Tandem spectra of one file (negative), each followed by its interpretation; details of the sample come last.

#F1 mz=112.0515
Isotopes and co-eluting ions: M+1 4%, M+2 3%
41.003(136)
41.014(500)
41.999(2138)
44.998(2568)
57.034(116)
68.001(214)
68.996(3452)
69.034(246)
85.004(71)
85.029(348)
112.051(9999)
C4H6N3O-; most likely C4H7N3O as [M-H]-. No structure assigned. Elutes at 15.2 min. CE 35.

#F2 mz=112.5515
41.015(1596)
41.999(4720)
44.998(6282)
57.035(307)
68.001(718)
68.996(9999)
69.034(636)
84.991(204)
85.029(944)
Unknown. Elutes at 14.7 min. CE 35.

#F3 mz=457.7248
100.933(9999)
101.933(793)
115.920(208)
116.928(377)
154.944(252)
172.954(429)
Reads as inorganic or metal-containing ion. Elutes at 10.3 min. CE 35.

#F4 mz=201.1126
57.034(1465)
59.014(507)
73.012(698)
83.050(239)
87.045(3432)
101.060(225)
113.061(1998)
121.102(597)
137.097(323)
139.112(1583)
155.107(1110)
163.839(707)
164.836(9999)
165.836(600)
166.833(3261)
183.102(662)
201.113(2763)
The ion is C10H17O4-. Much of the strong signal is not assigned to this ion. The spectrum may be mixed. Elutes at 9.2 min. CE 35.

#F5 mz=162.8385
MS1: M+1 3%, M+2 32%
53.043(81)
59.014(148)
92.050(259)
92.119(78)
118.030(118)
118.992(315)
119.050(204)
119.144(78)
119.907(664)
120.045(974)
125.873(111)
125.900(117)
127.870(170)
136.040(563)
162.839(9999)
Unknown. Elutes at 13.9 min. CE 35.

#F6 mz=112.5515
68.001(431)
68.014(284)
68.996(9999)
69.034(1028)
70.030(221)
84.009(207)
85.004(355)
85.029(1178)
Not annotated. Elutes at 15.9 min. CE 35.

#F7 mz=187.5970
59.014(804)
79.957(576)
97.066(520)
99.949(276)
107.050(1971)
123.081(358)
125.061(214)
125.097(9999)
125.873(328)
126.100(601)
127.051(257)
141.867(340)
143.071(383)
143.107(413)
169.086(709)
Unassigned. Elutes at 14.6 min. CE 35.

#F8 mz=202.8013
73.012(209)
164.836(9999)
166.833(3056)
Reads as inorganic or metal-containing ion. The spectrum may be mixed. Elutes at 14.4 min. CE 35.

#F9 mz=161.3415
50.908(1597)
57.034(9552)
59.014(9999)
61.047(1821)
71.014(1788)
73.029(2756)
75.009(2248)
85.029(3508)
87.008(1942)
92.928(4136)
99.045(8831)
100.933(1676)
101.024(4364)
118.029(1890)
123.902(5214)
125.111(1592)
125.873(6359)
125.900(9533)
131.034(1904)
Unknown. Elutes at 13.2 min. CE 35.

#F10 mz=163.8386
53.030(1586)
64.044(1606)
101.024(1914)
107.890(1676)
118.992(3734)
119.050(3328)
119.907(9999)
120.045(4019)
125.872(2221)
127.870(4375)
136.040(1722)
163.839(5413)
No annotation. The spectrum may be mixed. Elutes at 9.8 min. CE 35.

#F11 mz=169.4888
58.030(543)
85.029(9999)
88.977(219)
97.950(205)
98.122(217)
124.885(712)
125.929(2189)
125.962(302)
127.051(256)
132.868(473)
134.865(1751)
No annotation. Elutes at 13.5 min. CE 35.

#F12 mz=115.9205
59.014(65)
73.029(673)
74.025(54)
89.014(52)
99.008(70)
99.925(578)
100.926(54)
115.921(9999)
No annotation. Elutes at 13.5 min. CE 35.

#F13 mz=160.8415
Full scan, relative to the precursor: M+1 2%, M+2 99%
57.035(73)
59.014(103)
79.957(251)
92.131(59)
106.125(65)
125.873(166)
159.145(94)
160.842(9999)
Unassigned. Elutes at 14.1 min. CE 35.

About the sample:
Instrument: Thermo Orbitrap Exploris 480
Preparation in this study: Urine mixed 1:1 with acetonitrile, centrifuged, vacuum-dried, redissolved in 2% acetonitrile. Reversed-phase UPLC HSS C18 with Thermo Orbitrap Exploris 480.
Run type: pooled QC
Sample: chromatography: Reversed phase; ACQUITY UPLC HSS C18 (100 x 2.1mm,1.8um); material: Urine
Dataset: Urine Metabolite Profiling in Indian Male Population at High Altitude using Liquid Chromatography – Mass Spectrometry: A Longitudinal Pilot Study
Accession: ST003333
